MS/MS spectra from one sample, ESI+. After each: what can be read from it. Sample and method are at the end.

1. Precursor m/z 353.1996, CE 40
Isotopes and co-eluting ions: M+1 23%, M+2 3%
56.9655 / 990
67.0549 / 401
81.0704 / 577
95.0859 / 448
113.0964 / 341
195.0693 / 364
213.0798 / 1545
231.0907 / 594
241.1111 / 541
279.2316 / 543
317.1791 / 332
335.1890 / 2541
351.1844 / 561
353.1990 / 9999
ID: Probably not a sample metabolite as such: calcium adduct ion, CaC18H33O4+. Estimated probability 0.55. Retention 6.9 min.

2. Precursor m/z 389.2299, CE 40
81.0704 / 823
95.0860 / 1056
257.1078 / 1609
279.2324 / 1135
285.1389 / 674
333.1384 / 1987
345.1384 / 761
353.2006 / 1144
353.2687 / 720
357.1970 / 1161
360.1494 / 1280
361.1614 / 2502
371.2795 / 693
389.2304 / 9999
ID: Fragments with one fitting formula: 95.0860 C7H11+, 81.0704 C6H9+. The spectrum may be mixed. Retention 6.9 min.

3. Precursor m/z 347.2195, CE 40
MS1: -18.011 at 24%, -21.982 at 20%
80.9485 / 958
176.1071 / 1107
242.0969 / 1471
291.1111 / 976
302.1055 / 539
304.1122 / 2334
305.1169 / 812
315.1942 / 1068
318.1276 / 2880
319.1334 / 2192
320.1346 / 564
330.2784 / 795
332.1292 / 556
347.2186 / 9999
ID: Ion formula C19H32NaO4+; adduct and structure open. Another ion of the same compound would help confirm this. Retention 6.8 min.

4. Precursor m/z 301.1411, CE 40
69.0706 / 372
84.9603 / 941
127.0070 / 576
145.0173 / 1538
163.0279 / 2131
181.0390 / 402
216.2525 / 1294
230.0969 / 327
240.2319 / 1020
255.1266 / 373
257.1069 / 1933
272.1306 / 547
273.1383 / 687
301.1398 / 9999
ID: Fragments with one fitting formula: 69.0706 C5H9+. The spectrum may be mixed. Retention 6.9 min.

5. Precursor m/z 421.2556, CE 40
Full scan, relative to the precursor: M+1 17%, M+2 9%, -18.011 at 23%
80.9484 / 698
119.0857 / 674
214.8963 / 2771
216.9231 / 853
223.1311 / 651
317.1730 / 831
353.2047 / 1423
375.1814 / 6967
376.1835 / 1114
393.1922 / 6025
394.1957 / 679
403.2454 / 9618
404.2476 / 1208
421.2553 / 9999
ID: Best ion formula, uncertain: C20H33N6O4+. This spectrum alone may not be enough to confirm it. Retention 6.9 min.

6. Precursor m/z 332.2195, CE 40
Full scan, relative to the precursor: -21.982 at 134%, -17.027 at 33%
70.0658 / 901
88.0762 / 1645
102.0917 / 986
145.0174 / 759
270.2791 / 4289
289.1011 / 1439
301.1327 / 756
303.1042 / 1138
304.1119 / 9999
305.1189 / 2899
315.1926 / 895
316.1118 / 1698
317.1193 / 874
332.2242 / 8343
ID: Fragments with one fitting formula: 102.0917 C5H12NO+, 88.0762 C4H10NO+, 70.0658 C4H8N+. Retention 6.9 min.

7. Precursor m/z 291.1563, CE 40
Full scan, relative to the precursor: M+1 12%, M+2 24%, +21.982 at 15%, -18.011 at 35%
67.0549 / 528 C5H7+
79.0546 / 644 C6H7+
81.0705 / 732 C6H9+
90.9771 / 866
91.0548 / 536 C7H7+
93.0702 / 613 C7H9+
95.0858 / 518 C7H11+
105.0702 / 484 C8H9+
135.0804 / 503 C9H11O+
145.1015 / 549 C11H13+
259.1665 / 2290
273.1830 / 855
276.0941 / 513
291.1566 / 9999 precursor
ID: Likely formula C15H24O4 ([M+Na]+, ion C15H24NaO4+). Estimated probability 0.84. Retention 6.9 min.

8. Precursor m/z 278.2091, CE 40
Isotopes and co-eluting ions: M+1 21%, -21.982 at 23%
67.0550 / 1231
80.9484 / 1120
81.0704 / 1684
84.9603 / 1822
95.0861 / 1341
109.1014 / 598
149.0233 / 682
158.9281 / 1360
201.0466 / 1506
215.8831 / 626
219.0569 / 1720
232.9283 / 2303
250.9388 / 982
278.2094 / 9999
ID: Fragments with one fitting formula: 109.1014 C8H13+, 95.0861 C7H11+, 81.0704 C6H9+, 67.0550 C5H7+. Retention 6.9 min.

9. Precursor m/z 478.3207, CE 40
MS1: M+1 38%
217.8798 / 126
285.1388 / 337 C20H17N2+
301.1699 / 79
329.2011 / 266 C23H25N2+
390.1964 / 326
405.2201 / 452
420.2540 / 122
434.2587 / 2243 C30H32N3+
448.2739 / 171
449.2823 / 275 C31H35N3+•
462.2894 / 70
478.3212 / 9999 precursor
ID: Tentatively CCN=C1C=CC(=C(c2ccc(N(CC)CC)cc2)c2ccc(N(CC)CC)cc2)c2ccccc21 (C33H39N3, [M+H]+). Likely class: Benzene and substituted derivatives. Estimated probability 0.52. Retention 6.8 min.
Candidates, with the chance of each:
- 52% CCN=C1C=CC(=C(c2ccc(N(CC)CC)cc2)c2ccc(N(CC)CC)cc2)c2ccccc21 as [M+H]+
- 8% cascade blue, CCNc1cc(C(=C2C=CC(=[N+](CC)CC)C=C2)c2ccc(N(CC)CC)cc2)cc2ccccc12 as [M]+
- 6% CCN=C1C=C(c2ccc(N(CC)CC)cc2)C(=Cc2ccc(N(CC)CC)cc2)c2ccccc21 as [M+H]+
- 34% something else

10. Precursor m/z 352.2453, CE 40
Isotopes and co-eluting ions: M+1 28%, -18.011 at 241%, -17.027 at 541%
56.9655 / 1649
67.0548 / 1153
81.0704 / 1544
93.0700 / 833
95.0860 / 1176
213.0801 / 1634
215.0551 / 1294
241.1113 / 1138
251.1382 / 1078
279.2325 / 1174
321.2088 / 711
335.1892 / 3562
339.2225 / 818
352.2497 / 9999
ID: Fragments with one fitting formula: 95.0860 C7H11+, 93.0700 C7H9+, 81.0704 C6H9+, 67.0548 C5H7+. Retention 6.9 min.

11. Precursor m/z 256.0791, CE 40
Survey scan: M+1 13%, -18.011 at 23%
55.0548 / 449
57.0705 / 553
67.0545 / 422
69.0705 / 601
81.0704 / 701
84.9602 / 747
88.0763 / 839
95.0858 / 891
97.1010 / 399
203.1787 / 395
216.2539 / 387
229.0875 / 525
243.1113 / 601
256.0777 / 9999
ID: Fragments with one fitting formula: 88.0763 C4H10NO+, 69.0705 C5H9+, 67.0545 C5H7+, 57.0705 C4H9+, 55.0548 C4H7+. Retention 6.9 min.

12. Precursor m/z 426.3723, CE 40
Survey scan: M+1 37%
55.0550 / 122 C4H7+
81.0704 / 110 C6H9+
95.0859 / 124 C7H11+
122.0964 / 108 C8H12N+
134.0967 / 131 C9H12N+
222.2219 / 107 C15H28N+
240.1746 / 144 C17H22N+
258.1855 / 338 C17H24NO+
260.2010 / 301 C17H26NO+
270.1859 / 144 C18H24NO+
353.2001 / 166
359.2164 / 171
410.3419 / 317 C28H44NO+
426.3729 / 9999 precursor
ID: Best ion formula, uncertain: C29H48NO+. This scan alone may not settle the call. Estimated probability 0.75. Retention 6.9 min.

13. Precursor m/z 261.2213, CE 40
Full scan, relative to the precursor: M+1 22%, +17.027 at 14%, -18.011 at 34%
67.0549 / 1271 C5H7+
79.0548 / 1355 C6H7+
81.0704 / 1559 C6H9+
93.0703 / 2027 C7H9+
95.0860 / 1240 C7H11+
98.0968 / 4282
105.0702 / 934 C8H9+
107.0860 / 1245 C8H11+
121.1013 / 2038 C9H13+
133.1014 / 998 C10H13+
135.1169 / 1389 C10H15+
147.1167 / 997 C11H15+
243.2106 / 1350 C18H27+
261.2211 / 9999 precursor
ID: Ion formula C18H29O+; adduct and structure open. Estimated probability 1.00. Retention 6.9 min.

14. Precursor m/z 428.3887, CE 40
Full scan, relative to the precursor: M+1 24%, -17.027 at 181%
55.0550 / 145 C4H7+
69.0705 / 252 C5H9+
83.0859 / 132 C6H11+
84.0812 / 181 C5H10N+
95.0858 / 126 C7H11+
214.7986 / 436
224.2371 / 281 C15H30N+
260.2007 / 669 C17H26NO+
262.2165 / 193 C17H28NO+
300.9610 / 128
354.2025 / 150
360.2203 / 489
410.3414 / 171
428.3892 / 9999 precursor
ID: Best ion formula, uncertain: C29H50NO+. This scan alone may not settle the call. Estimated probability 0.90. Retention 6.9 min.

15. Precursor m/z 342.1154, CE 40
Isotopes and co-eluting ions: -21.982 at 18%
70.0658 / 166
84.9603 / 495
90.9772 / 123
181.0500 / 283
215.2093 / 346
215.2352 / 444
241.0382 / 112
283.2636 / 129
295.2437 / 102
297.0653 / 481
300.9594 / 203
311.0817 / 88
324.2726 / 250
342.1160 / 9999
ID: Fragments with one fitting formula: 70.0658 C4H8N+. Possible markers: 70.0658 (proline immonium). Retention 6.9 min.

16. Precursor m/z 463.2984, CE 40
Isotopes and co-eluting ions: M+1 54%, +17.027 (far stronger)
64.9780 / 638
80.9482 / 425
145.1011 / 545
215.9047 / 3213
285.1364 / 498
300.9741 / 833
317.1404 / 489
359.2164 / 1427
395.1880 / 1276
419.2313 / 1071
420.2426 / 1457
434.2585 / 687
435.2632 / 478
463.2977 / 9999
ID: Best ion formula, uncertain: C29H44KO2+. Another ion of the same compound would help confirm this. Retention 6.8 min.

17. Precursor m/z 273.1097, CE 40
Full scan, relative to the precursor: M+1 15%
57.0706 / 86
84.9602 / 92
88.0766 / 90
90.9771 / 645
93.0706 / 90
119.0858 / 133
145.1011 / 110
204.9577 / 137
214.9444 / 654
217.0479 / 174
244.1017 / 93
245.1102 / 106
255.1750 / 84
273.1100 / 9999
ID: Precursor loses C4H8 to 217.0479. Fragments with one fitting formula: 145.1011 C11H13+, 119.0858 C9H11+, 93.0706 C7H9+, 57.0706 C4H9+. Retention 6.8 min.

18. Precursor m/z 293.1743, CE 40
57.0706 / 2931 C4H9+
67.0549 / 1242 C5H7+
81.0704 / 1312 C6H9+
95.0494 / 1290 C6H7O+
95.0859 / 1306 C7H11+
107.0858 / 1147 C8H11+
119.0857 / 1153 C9H11+
163.1119 / 1420 C11H15O+
203.1431 / 2779 C14H19O+
219.1745 / 7730 C15H23O+
237.1124 / 2496 C13H17O4+
265.1026 / 1135
275.2002 / 2346
293.1745 / 9999 precursor
ID: Best ion formula, uncertain: C17H25O4+. Estimated probability 0.83. The spectrum may be mixed. Retention 6.8 min.

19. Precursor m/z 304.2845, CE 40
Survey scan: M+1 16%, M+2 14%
56.0502 / 1366 C3H6N+
57.0707 / 1621 C4H9+
58.0659 / 1549 C3H8N+
71.0862 / 1146 C5H11+
74.0606 / 1463 C3H8NO+
85.1017 / 407 C6H13+
86.0605 / 269 C4H8NO+
91.0547 / 2373 C7H7+
118.0864 / 594 C5H12NO2+
122.0813 / 2687 C4H12NO3+
212.2374 / 800 C14H30N+
256.2638 / 312 C16H34NO+
276.0928 / 311
304.2839 / 9999 precursor
ID: [M+H]+ of C17H37NO3; a weak lead is N,N-bis(2-hydroxyethyl)tridecan-1-amine oxide, CCCCCCCCCCCCC[N+]([O-])(CCO)CCO or something close to it. Estimated probability 0.53. Retention 6.8 min.
Candidates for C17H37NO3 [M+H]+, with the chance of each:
- 53% N,N-bis(2-hydroxyethyl)tridecan-1-amine oxide, CCCCCCCCCCCCC[N+]([O-])(CCO)CCO
- 47% something else

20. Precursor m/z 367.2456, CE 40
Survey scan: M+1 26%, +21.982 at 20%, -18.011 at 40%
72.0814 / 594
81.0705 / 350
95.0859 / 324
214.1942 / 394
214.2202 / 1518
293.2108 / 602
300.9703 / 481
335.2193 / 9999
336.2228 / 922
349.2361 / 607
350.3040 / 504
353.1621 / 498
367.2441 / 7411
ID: Precursor loses CH4O to 335.2193. Fragments with one fitting formula: 72.0814 C4H10N+. Retention 6.8 min.

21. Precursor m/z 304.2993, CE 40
56.0503 / 4650 C3H6N+
57.0707 / 5801 C4H9+
58.0659 / 5804 C3H8N+
71.0862 / 4192 C5H11+
74.0607 / 5343
85.1018 / 1737 C6H13+
86.0607 / 1125
91.0547 / 9801 C7H7+
118.0864 / 2006
122.0813 / 9999
212.2376 / 3146 C14H30N+
256.2637 / 975
276.0936 / 1394
277.1013 / 1347
ID: Ion formula C21H38N+; adduct and structure open. Likely class: Benzene and substituted derivatives. Estimated probability 0.99. The spectrum may be mixed. Retention 6.8 min.

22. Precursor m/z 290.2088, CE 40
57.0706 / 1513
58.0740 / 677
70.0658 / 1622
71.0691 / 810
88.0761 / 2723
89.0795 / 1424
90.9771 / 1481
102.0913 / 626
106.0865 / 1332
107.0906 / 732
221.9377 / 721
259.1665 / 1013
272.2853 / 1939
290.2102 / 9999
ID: Precursor loses CH5N to 259.1665. Fragments with one fitting formula: 106.0865 C4H12NO2+, 102.0913 C5H12NO+, 88.0761 C4H10NO+, 70.0658 C4H8N+, 57.0706 C4H9+. Possible markers: 70.0658 (proline immonium). The spectrum may be mixed. Retention 6.9 min.

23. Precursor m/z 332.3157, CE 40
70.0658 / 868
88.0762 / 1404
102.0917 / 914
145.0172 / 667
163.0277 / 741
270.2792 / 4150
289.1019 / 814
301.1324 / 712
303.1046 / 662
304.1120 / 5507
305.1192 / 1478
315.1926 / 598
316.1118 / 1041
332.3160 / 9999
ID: Best ion formula, uncertain: C19H42NO3+. The spectrum may be mixed. Retention 6.9 min.

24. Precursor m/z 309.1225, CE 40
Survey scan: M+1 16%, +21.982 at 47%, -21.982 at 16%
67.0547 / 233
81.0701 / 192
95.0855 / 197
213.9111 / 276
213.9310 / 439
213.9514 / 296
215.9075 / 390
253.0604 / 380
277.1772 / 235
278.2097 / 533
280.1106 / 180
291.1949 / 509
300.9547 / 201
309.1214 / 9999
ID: Precursor loses C4H8 to 253.0604. Fragments with one fitting formula: 95.0855 C7H11+, 81.0701 C6H9+, 67.0547 C5H7+. Retention 6.8 min.

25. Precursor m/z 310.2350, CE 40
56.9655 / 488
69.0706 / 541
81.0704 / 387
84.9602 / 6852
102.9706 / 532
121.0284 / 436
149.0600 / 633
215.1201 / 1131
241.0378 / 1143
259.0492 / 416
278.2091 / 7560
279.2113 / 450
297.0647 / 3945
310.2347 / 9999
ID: Precursor loses CH4O to 278.2091. Fragments with one fitting formula: 81.0704 C6H9+, 69.0706 C5H9+. The spectrum may be mixed. Retention 6.9 min.

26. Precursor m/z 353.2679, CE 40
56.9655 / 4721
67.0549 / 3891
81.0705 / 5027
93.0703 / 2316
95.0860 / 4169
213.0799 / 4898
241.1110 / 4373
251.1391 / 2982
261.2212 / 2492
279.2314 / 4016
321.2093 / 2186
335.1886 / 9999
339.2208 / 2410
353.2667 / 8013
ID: Best ion formula, uncertain: C21H37O4+. Another ion of the same compound would help confirm this. The spectrum may be mixed. Retention 6.9 min.

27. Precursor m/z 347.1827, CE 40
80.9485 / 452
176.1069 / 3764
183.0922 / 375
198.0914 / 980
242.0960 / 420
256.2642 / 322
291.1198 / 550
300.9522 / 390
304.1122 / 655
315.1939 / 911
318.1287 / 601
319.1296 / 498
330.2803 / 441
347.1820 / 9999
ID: Best ion formula, uncertain: C18H28NaO5+. May be an in-source fragment. The spectrum may be mixed. Retention 6.9 min.

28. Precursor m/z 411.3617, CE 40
97.0652 / 6356 C6H9O+
109.0654 / 6473 C7H9O+
216.0626 / 9999
ID: Best ion formula, uncertain: C29H47O+. This scan alone may not settle the call. Estimated probability 0.86. The spectrum may be mixed. Retention 6.9 min.
Candidates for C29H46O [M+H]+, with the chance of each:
- 16% Stigmasta-4,22-dien-3-one, CCC(C=CC(C)C1CCC2C3CCC4=CC(=O)CCC4(C)C3CCC12C)C(C)C
- 7% CCC(=CCC(C)C)C(C)C1CCC2C3CCC4=CC(=O)CCC4(C)C3CCC12C
- 7% CC(C)=C(C)CCC(C)C1CCC2C3C(C)CC4=CC(=O)CCC4(C)C3CCC12C
- 6% C=C(CCC(C)C1CCC2C3CCC4=CC(=O)CCC4(C)C3CCC12C)C(C)(C)C
- 5% C=C(C)C(C)(C)CCC(C)C1CCC2C3CCC4=CC(=O)CCC4(C)C3CCC12C
- 59% something else

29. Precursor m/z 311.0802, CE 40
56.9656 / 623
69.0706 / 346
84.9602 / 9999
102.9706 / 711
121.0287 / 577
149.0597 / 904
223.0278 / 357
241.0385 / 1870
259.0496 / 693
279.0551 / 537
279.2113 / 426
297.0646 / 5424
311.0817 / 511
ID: Probably not a sample metabolite as such: calcium adduct ion, CaC13H19O6+. Estimated probability 0.69. The spectrum may be mixed. Retention 6.9 min.

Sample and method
Organism or sample type: Triticum aestivum
Mass spectrometer: Thermo Q Exactive HF-X Orbitrap
Run details: strain: Zhoumai 22; method: positive polarity, C18; material: grain; extract: 80% methanol; sample source: wheat grains; chromatography: Reversed phase; Thermo Hypersil GOLD C18 (100 x 2.1mm, 1.9um)
Dataset: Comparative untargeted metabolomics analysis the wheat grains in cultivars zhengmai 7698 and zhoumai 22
